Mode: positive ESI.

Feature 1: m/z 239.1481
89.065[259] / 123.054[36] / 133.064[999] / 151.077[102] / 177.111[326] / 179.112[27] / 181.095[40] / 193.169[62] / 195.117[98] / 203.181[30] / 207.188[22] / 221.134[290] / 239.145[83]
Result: Ion formula C10H23O6+; adduct and structure open. This scan alone may not settle the call. Much of the strong signal is not assigned to this ion. RT = 156 s

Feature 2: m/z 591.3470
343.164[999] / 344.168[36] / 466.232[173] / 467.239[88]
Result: No confident formula. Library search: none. RT = 138 s

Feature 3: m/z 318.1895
95.085[59] C7H11+ / 97.064[436] C6H9O+ / 99.043[999] C5H7O2+ / 101.059[161] C5H9O2+ / 109.064[88] C7H9O+ / 109.101[32] / 111.043[49] C6H7O2+ / 111.080[46] C7H11O+ / 113.059[110] C6H9O2+ / 115.075[349] C6H11O2+ / 123.080[75] C8H11O+ loss of C7H17NO5 / 125.059[61] C7H9O2+ loss of C8H19NO4 / 127.075[45] C7H11O2+ loss of C8H17NO4 / 137.096[38] / 141.090[57] C8H13O2+ loss of C7H15NO4 / 143.071[28] / 145.050[56] C6H9O4+ loss of C9H19NO2 / 149.097[25] / 157.085[422] C8H13O3+ loss of C7H15NO3 / 165.090[41] C10H13O2+ loss of C5H15NO4 / 169.086[41] C9H13O3+ loss of C6H15NO3 / 179.105[29]
Result: C15H28NO6+; most likely C15H24O6 as [M+NH4]+. No structure assigned. RT = 133 s.
Structure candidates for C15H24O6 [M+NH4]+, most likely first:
  CC=COC1C(C2COC(C)(C)O2)OC2OC(C)(C)OC21 0.11
  not listed 0.89

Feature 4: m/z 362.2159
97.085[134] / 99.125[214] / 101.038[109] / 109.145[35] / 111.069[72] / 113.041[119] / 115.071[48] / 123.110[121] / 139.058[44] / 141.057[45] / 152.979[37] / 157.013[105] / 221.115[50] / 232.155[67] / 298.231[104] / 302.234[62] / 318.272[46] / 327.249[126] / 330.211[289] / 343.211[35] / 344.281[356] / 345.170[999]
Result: Ion formula C17H32NO7+; adduct and structure open. This scan alone may not settle the call. Much of the strong signal is not assigned to this ion. RT = 144 s

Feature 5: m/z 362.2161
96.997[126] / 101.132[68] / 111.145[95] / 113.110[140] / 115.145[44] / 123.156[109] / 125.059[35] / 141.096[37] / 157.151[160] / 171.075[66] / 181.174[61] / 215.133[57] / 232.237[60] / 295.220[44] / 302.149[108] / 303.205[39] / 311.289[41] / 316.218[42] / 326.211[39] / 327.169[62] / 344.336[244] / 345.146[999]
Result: Ion formula C17H32NO7+; adduct and structure open. This scan alone may not settle the call. RT = 173 s

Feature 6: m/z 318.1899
95.085[64] C7H11+ / 97.064[433] C6H9O+ / 99.044[999] C5H7O2+ / 101.059[138] C5H9O2+ / 109.064[56] C7H9O+ / 109.101[35] / 111.044[35] / 111.080[32] / 113.059[78] C6H9O2+ / 115.075[365] C6H11O2+ / 123.080[80] C8H11O+ loss of C7H17NO5 / 125.059[54] C7H9O2+ loss of C8H19NO4 / 127.075[34] / 137.096[50] C9H13O+ loss of C6H15NO5 / 141.091[51] C8H13O2+ loss of C7H15NO4 / 145.049[58] C6H9O4+ loss of C9H19NO2 / 153.091[22] / 157.085[425] C8H13O3+ loss of C7H15NO3 / 165.090[40] / 169.085[51] C9H13O3+ loss of C6H15NO3 / 203.090[41] C9H15O5+ loss of C6H13NO / 318.186[90] C15H28NO6+ (precursor)
Result: C15H28NO6+; most likely C15H24O6 as [M+NH4]+. No structure assigned. RT = 173 s.
Structure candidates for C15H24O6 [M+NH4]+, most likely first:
  CC=COC1C(C2COC(C)(C)O2)OC2OC(C)(C)OC21 0.11
  not listed 0.89

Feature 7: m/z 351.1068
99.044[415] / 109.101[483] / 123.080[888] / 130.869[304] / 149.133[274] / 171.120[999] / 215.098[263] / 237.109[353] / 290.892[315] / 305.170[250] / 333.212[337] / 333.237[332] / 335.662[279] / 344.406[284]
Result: Small ions: 123.080 C8H11O+, 109.101 C8H13+, 99.044 C5H7O2+. No confident formula. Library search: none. RT = 150 s

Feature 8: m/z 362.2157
97.064[668] C6H9O+ / 99.043[999] C5H7O2+ / 101.059[297] C5H9O2+ / 101.958[82] / 102.126[93] / 104.992[124] / 111.080[281] C7H11O+ / 113.059[545] C6H9O2+ / 115.075[496] C6H11O2+ / 119.854[96] / 123.080[351] C8H11O+ / 131.070[230] C6H11O3+ / 141.090[150] C8H13O2+ / 157.086[205] C8H13O3+ / 178.956[92] / 335.401[98] / 357.193[83]
Result: C17H32NO7+; most likely C17H28O7 as [M+NH4]+. No structure assigned. RT = 153 s

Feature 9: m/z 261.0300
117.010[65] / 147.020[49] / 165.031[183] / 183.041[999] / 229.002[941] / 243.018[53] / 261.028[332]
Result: Reads as metal adduct ion. RT = 141 s

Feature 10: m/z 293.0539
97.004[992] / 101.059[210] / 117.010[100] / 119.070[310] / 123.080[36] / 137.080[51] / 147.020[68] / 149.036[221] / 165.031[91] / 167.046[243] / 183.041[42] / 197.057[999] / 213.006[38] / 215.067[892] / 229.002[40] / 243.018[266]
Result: Reads as inorganic or metal-containing ion. This scan alone may not settle the call. RT = 140 s

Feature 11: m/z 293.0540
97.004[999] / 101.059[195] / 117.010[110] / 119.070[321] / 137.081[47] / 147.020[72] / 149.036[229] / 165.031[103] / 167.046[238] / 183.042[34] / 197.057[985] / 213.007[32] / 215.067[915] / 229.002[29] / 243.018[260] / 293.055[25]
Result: Reads as inorganic or metal-containing ion. This scan alone may not settle the call. RT = 149 s

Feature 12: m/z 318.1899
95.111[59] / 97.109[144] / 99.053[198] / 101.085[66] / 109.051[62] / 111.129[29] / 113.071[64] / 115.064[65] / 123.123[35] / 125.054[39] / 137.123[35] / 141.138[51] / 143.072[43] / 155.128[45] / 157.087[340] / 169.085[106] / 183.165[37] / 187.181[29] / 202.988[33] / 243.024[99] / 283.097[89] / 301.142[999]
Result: Ion formula C15H28NO6+; adduct and structure open. This scan alone may not settle the call. RT = 173 s

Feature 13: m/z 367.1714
121.062[44] C6H10NaO+ / 123.041[283] C5H8NaO2+ / 137.057[94] C6H10NaO2+ / 165.052[43] C7H10NaO3+ / 179.067[49] C8H12NaO3+ loss of C9H16O4 / 181.083[54] C8H14NaO3+ loss of C9H14O4 / 193.083[75] C9H14NaO3+ loss of C8H14O4 / 195.099[35] C9H16NaO3+ loss of C8H12O4 / 203.029[102] / 209.078[64] C9H14NaO4+ loss of C8H14O3 / 223.093[44] C10H16NaO4+ loss of C7H12O3 / 237.109[203] C11H18NaO4+ loss of C6H10O3 / 251.125[40] C12H20NaO4+ loss of C5H8O3 / 253.104[79] C11H18NaO5+ loss of C6H10O2 / 253.141[34] C12H22NaO4+ loss of C5H6O3 / 265.140[101] C13H22NaO4+ loss of C4H6O3 / 279.120[52] C13H20NaO5+ loss of C4H8O2 / 279.156[96] C14H24NaO4+ loss of C3H4O3 / 285.070[63] / 293.135[51] C14H22NaO5+ loss of C3H6O2 / 307.151[67] C15H24NaO5+ loss of C2H4O2 / 367.173[999] C17H28NaO7+ (precursor)
Result: Ion formula probably C17H28NaO7+. RT = 159 s

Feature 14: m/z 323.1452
123.041[73] C5H8NaO2+ / 137.057[19] C6H10NaO2+ loss of C9H14O4 / 165.052[15] C7H10NaO3+ loss of C8H14O3 / 179.067[13] C8H12NaO3+ loss of C7H12O3 / 179.106[13] C11H15O2+ loss of C4H9NaO4 / 191.067[17] C9H12NaO3+ loss of C6H12O3 / 193.083[53] C9H14NaO3+ loss of C6H10O3 / 209.078[177] C9H14NaO4+ loss of C6H10O2 / 219.135[16] C12H20NaO2+ loss of C3H4O4 / 221.114[19] C11H18NaO3+ loss of C4H6O3 / 223.094[28] C10H16NaO4+ loss of C5H8O2 / 235.093[29] C11H16NaO4+ loss of C4H8O2 / 235.130[64] C12H20NaO3+ loss of C3H4O3 / 235.165[13] C13H24NaO2+ loss of C2O4 / 249.109[14] C12H18NaO4+ loss of C3H6O2 / 262.897[69] / 263.125[136] C13H20NaO4+ loss of C2H4O2 / 265.104[54] C12H18NaO5+ loss of C3H6O / 280.908[32] / 305.135[31] C15H22NaO5+ loss of H2O / 305.172[33] / 323.146[999] C15H24NaO6+ (precursor)
Result: C15H24NaO6+; most likely C15H24O6 as [M+Na]+. No structure assigned. RT = 166 s

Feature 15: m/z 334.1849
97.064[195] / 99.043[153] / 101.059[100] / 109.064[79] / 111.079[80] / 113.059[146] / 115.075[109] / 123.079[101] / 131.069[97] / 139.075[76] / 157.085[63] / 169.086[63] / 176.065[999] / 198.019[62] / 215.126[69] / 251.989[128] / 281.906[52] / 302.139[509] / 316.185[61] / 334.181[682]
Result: Small ions: 139.075 C8H11O2+, 115.075 C6H11O2+, 113.059 C6H9O2+, 109.064 C7H9O+, 101.059 C5H9O2+. No confident formula. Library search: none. RT = 155 s

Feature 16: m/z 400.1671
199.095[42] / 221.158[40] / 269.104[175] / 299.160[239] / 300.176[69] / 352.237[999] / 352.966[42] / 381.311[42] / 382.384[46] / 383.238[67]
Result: Ion formula C21H26N3O3S+; adduct and structure open. This scan alone may not settle the call. RT = 178 s

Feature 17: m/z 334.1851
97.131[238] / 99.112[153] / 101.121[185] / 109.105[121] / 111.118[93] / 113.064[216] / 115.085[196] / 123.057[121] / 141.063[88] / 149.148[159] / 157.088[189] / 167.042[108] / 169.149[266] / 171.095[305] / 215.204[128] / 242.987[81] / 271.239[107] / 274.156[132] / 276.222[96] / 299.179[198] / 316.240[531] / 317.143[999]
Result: Ion formula C15H28NO7+; adduct and structure open. This scan alone may not settle the call. RT = 171 s

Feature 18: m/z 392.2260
97.064[648] C6H9O+ / 99.043[999] C5H7O2+ / 101.060[359] C5H9O2+ / 111.080[315] C7H11O+ / 113.059[874] C6H9O2+ / 115.075[568] C6H11O2+ / 123.080[260] C8H11O+ / 125.059[151] C7H9O2+ / 127.075[205] C7H11O2+ / 141.091[395] C8H13O2+ / 157.085[196] C8H13O3+ / 164.106[177] C10H14NO+ / 165.093[154] / 173.898[126] / 186.976[140] / 204.047[201] / 265.915[161] / 272.136[173] / 318.760[138] / 332.156[178] / 374.203[164] / 374.269[145]
Result: Ion formula probably C18H34NO8+. RT = 177 s

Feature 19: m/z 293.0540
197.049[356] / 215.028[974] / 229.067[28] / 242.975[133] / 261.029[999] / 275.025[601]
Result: Reads as inorganic or metal-containing ion. This scan alone may not settle the call. RT = 149 s

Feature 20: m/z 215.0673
97.004[999] CH6O3P+ loss of C5H10O3 / 101.059[231] C5H9O2+ loss of CH7O4P / 119.070[375] C5H11O3+ loss of CH5O3P / 137.081[73] / 165.031[60] C5H10O4P+ loss of CH6O2 / 215.070[136] C6H16O6P+ (precursor)
Result: Ion formula probably C6H16O6P+. RT = 150 s

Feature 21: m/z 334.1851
93.977[168] / 97.064[999] C6H9O+ / 99.044[840] C5H7O2+ / 101.059[724] C5H9O2+ / 108.045[192] / 111.045[203] / 113.059[559] C6H9O2+ / 115.075[742] C6H11O2+ / 123.080[317] C8H11O+ / 127.076[219] C7H11O2+ / 131.070[489] C6H11O3+ / 157.085[455] C8H13O3+ loss of C7H15NO4 / 169.086[346] C9H13O3+ loss of C6H15NO4 / 176.065[333] / 189.995[182] / 208.054[166] / 215.127[464] C11H19O4+ loss of C4H9NO3 / 260.992[182]
Result: C15H28NO7+; most likely C15H24O7 as [M+NH4]+. No structure assigned. This scan alone may not settle the call. RT = 170 s

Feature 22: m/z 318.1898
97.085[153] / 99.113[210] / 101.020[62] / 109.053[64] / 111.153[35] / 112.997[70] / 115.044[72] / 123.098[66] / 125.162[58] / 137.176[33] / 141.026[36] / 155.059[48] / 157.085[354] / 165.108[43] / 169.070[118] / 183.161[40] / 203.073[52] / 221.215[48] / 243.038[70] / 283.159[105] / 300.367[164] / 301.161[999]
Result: Ion formula C15H28NO6+; adduct and structure open. This scan alone may not settle the call. RT = 146 s

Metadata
MS platform: LTQ Velos ETD
Preparation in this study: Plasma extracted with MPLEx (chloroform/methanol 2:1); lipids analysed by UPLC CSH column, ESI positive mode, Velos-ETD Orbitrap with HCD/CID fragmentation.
Method: LC-MS/MS lipidomics, positive mode
Run type: pooled QC
Study: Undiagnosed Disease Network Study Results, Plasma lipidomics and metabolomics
